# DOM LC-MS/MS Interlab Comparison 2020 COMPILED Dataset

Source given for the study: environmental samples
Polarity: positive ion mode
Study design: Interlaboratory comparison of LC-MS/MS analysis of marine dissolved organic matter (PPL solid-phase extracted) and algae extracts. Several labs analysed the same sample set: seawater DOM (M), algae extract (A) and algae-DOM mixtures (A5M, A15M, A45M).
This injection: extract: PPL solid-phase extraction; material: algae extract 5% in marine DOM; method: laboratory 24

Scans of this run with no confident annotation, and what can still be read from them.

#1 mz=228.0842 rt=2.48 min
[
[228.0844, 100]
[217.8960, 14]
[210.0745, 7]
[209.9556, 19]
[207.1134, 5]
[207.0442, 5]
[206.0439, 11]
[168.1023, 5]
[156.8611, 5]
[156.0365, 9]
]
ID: Precursor loses H2O to 210.0745. No confident formula. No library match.

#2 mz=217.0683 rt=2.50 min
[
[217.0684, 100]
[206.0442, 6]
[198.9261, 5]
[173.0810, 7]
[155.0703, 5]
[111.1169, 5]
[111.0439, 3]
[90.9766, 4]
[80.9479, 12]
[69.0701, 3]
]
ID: Best ion formula, uncertain: C7H14NaO6+. This ion alone may not settle the call.

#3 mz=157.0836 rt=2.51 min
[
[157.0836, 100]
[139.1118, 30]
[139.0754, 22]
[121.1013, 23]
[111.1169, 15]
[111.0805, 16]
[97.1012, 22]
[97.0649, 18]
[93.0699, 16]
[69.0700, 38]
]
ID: Likely formula C6H14O3 ([M+Na]+, ion C6H14NaO3+).
